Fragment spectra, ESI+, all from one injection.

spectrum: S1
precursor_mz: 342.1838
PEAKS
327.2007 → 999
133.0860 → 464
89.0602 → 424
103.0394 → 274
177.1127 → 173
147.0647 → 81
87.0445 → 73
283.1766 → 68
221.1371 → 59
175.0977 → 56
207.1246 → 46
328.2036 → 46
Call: Reads as magnesium adduct ion (MgC18H28N3S+). Elutes at 2.4 min.

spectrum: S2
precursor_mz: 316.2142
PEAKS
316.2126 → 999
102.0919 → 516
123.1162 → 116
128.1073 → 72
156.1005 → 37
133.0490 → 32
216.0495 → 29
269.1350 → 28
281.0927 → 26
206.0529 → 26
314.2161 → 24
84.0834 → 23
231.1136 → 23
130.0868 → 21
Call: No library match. No formula scored well. Small ions: 128.1073 C7H14NO+, 123.1162 C9H15+, 102.0919 C5H12NO+. Elutes at 2.4 min.

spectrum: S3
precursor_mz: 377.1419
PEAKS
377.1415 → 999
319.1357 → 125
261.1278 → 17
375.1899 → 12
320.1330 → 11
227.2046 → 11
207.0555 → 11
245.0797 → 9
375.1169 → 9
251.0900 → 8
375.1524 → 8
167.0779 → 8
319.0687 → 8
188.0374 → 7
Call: Ion formula probably C14H26NaO10+. A better scan would help confirm this. Elutes at 2.4 min.
Annotated peaks: 377.1415 = precursor; 319.1357 = C12H24NaO8+ (C2H2O2 lost)

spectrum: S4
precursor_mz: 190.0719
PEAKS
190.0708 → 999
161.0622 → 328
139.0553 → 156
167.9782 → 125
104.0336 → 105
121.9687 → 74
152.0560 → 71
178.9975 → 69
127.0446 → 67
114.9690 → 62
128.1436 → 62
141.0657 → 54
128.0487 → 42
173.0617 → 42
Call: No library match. No formula scored well. Small ions: 128.0487 C9H6N+, 104.0336 C3H6NO3+. Elutes at 2.4 min.

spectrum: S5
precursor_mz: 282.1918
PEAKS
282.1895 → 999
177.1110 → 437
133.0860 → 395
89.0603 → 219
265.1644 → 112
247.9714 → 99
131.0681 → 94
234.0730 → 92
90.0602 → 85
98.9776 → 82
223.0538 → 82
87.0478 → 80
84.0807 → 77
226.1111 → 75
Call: Ion formula probably C12H28NO6+. Elutes at 2.4 min.

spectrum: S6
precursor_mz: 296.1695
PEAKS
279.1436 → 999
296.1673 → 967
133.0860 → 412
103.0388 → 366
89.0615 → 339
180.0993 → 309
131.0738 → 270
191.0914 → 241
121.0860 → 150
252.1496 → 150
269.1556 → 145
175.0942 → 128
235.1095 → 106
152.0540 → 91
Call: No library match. Candidate ion formulas, none certain: C12H26NO7+ (score 0.60, explains 43%). Under C12H26NO7+: assigned ions: 279.1436 C12H23O7+, 191.0914 C8H15O5+, 121.0860 C5H13O3+, 103.0388 C4H7O3+. Losses from the precursor: NH3 to 279.1436. Elutes at 2.4 min.

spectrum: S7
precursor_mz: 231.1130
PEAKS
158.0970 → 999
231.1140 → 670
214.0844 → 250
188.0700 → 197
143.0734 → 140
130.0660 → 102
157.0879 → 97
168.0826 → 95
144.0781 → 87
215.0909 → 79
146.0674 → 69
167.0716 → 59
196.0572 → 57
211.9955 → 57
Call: [M+H]+ of C13H14N2O2, probably Tetrahydroharman-3-carboxylic acid, CC1NC(C(=O)O)Cc2c1[nH]c1ccccc21. A better scan would help confirm this. Elutes at 2.4 min.
Annotated peaks: 231.1140 = precursor; 188.0700 = C11H10NO2+ (C2H5N lost); 158.0970 = C11H12N+ (C2H3NO2 lost); 143.0734 = C10H9N+•
Structure candidates for C13H14N2O2 [M+H]+, most likely first: Tetrahydroharman-3-carboxylic acid, CC1NC(C(=O)O)Cc2c1[nH]c1ccccc21 (0.80); something else (0.20)

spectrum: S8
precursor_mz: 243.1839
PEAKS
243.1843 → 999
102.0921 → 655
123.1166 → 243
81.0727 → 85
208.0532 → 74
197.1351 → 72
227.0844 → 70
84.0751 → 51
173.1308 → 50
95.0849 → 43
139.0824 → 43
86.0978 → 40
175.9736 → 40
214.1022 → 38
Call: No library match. No formula scored well. Small ions: 123.1166 C9H15+, 102.0921 C5H12NO+, 95.0849 C7H11+. Elutes at 2.4 min.

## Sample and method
Organism or sample type: Homo sapiens
Acquired on: maXis impact HD
Study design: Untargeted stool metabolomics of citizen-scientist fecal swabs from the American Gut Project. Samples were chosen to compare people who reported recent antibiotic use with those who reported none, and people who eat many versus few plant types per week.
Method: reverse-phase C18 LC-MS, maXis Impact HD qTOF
Material: stool (fecal swab)
Extract: 90% ethanol-water
Dataset: American Gut Phase 1 - Metabolomics
Repository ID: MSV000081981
